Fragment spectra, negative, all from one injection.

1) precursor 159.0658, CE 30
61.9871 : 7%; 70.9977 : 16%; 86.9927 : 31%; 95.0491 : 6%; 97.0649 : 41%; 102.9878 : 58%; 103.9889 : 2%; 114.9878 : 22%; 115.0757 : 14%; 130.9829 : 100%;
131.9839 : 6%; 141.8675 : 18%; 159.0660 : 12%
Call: Ion formula probably C7H11O4-. The call may need more than this one scan. Some main peaks are unassigned, so the spectrum may be mixed. The spectrum may be mixed. RT = 2.4 min

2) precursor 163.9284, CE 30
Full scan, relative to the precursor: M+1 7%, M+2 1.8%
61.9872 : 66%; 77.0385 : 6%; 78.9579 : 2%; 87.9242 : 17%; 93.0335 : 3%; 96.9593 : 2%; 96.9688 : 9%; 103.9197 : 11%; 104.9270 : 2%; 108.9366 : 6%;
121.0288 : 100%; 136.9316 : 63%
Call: Likely inorganic or metal-containing ion. Confidence 0.80. RT = 2.4 min

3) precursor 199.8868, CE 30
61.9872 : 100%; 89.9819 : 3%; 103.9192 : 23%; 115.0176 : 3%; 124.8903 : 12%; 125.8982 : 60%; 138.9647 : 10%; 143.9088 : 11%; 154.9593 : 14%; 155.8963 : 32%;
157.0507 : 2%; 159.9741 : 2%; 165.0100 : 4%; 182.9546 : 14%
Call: Likely inorganic or metal-containing ion. Confidence 0.80. RT = 2.4 min

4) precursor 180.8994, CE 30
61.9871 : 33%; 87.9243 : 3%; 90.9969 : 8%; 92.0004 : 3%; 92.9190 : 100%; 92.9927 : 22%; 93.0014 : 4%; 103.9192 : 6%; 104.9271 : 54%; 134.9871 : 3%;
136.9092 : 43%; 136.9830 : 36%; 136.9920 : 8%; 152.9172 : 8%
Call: Likely inorganic or metal-containing ion. Confidence 0.80. The spectrum may be mixed. RT = 2.5 min

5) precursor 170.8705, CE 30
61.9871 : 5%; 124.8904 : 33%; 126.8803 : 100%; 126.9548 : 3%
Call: Likely inorganic or metal-containing ion. Confidence 0.80. The spectrum may be mixed. RT = 2.5 min

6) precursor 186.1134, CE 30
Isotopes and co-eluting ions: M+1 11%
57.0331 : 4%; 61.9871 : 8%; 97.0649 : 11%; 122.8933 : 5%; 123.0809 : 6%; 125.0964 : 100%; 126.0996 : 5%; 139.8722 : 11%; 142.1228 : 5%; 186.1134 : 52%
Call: Composition C9H16NO3-; not identified further. This scan alone may not settle the call. RT = 2.5 min

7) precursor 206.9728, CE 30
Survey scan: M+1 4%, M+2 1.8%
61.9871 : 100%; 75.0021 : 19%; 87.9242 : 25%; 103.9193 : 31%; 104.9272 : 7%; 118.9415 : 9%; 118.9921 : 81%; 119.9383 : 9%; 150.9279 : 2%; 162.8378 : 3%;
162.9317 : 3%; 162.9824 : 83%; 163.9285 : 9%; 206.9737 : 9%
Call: Likely inorganic or metal-containing ion. Confidence 0.80. RT = 2.5 min

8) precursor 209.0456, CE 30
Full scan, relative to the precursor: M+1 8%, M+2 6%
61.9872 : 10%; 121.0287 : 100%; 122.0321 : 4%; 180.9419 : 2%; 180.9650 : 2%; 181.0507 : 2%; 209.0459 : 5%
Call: Composition C10H9O5-; not identified further. This scan alone may not settle the call. RT = 2.6 min

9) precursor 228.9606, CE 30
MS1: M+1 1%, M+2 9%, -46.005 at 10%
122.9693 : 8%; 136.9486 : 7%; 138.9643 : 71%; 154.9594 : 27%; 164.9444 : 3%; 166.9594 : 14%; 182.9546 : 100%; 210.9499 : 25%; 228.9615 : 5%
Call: Likely inorganic or metal-containing ion. Confidence 0.80. RT = 2.6 min

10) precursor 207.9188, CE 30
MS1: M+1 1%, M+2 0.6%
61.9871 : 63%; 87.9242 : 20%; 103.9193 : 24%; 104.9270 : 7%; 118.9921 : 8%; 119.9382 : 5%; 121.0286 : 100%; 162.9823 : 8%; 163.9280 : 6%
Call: Likely inorganic or metal-containing ion. Confidence 0.80. RT = 2.6 min

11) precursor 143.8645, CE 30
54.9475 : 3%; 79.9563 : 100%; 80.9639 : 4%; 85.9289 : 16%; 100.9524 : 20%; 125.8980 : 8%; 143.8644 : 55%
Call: Likely inorganic or metal-containing ion. Confidence 0.80. The spectrum may be mixed. RT = 2.6 min

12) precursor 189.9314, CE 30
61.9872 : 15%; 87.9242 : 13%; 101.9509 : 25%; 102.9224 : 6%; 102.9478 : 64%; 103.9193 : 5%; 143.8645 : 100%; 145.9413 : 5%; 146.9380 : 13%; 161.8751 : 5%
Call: Likely inorganic or metal-containing ion. Confidence 0.80. The spectrum may be mixed. RT = 2.6 min

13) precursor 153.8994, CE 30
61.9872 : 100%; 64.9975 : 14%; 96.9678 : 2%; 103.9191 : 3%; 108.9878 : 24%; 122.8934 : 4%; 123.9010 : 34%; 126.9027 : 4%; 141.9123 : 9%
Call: Likely inorganic or metal-containing ion. Confidence 0.80. RT = 2.6 min

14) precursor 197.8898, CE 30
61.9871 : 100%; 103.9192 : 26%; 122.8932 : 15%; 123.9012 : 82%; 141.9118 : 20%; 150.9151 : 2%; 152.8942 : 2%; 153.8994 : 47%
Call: Likely inorganic or metal-containing ion. Confidence 0.80. RT = 2.6 min

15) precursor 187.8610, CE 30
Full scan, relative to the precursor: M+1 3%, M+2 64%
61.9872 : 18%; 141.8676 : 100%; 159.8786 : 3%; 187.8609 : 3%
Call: Likely inorganic or metal-containing ion. Confidence 0.80. RT = 2.7 min

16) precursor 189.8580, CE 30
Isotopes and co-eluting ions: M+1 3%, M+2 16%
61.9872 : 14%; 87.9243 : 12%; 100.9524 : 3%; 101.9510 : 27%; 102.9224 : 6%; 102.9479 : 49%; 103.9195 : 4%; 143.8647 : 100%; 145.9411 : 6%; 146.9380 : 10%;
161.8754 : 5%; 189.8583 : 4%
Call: Likely inorganic or metal-containing ion. Confidence 0.80. RT = 2.7 min

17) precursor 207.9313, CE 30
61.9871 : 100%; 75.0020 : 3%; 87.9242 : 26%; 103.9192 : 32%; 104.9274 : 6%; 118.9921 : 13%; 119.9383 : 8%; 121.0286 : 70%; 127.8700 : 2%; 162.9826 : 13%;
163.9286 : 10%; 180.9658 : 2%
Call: Likely inorganic or metal-containing ion. Confidence 0.80. The spectrum may be mixed. RT = 2.7 min

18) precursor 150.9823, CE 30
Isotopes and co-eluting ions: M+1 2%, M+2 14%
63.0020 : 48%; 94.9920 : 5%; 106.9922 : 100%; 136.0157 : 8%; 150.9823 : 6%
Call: Ion formula probably C2H3N2O4S-. Confidence 0.64. RT = 2.7 min

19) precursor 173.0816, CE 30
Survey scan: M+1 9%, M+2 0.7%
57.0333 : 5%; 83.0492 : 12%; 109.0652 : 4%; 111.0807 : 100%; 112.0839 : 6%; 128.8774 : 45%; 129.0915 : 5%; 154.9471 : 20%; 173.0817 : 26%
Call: Composition C8H13O4-; not identified further. This scan alone may not settle the call. RT = 2.7 min

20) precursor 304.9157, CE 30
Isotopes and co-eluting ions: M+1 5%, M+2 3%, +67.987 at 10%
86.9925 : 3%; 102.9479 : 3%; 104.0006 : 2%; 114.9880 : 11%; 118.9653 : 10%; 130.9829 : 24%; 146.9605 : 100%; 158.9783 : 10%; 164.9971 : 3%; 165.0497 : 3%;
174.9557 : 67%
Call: Likely inorganic or metal-containing ion. Confidence 0.80. RT = 2.7 min

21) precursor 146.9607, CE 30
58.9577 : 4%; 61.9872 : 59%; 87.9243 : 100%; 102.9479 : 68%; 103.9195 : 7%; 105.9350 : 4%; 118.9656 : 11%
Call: Likely inorganic or metal-containing ion. Confidence 0.80. The spectrum may be mixed. RT = 2.7 min

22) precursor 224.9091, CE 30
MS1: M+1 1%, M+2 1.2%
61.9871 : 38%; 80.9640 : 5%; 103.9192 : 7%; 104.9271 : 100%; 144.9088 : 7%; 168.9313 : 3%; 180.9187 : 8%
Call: Likely inorganic or metal-containing ion. Confidence 0.80. RT = 2.7 min

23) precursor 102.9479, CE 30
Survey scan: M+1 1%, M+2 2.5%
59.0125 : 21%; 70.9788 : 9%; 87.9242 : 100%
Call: Likely inorganic or metal-containing ion. This scan alone may not settle the call. Confidence 0.78. RT = 2.7 min

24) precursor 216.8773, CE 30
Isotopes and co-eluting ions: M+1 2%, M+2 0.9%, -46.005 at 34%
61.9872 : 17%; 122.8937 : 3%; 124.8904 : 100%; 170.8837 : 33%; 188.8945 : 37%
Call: Likely inorganic or metal-containing ion. Confidence 0.80. RT = 2.7 min

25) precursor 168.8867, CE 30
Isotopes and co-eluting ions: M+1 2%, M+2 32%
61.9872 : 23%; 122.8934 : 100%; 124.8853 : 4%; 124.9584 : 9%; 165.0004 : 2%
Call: Likely inorganic or metal-containing ion. Confidence 0.80. RT = 2.7 min

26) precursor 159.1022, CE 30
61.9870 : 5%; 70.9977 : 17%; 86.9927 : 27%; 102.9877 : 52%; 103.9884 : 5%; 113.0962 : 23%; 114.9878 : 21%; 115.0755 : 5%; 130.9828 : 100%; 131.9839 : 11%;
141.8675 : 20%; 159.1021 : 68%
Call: Ion formula probably C8H15O3-. Some main peaks are unassigned, so the spectrum may be mixed. The spectrum may be mixed. RT = 2.8 min

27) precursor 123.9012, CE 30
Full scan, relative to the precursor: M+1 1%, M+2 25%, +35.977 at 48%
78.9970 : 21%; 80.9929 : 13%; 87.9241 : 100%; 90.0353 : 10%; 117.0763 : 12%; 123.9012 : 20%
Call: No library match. No formula scored well. Mass differences fit HCl to 87.9241. RT = 2.8 min

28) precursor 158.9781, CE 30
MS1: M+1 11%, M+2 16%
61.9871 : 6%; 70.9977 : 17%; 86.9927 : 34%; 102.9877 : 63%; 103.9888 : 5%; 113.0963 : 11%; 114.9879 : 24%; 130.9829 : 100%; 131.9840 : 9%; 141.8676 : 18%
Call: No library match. No formula scored well. Mass differences fit CO to 130.9829, CO2 to 114.9879. RT = 2.8 min

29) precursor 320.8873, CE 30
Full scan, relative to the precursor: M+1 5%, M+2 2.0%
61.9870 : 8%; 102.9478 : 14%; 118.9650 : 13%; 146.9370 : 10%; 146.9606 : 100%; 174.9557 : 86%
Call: Likely inorganic or metal-containing ion. Confidence 0.80. RT = 2.8 min

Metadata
Species: Homo sapiens
MS platform: Thermo Q Exactive Orbitrap
Material: cultured cells
Method: negative mode, reversed phase
Strain: 5637 bladder cancer cell line
Time: 24 h
Run details: treatment: Hypoxia plus glucose restriction; sample source: T24 cells
Title: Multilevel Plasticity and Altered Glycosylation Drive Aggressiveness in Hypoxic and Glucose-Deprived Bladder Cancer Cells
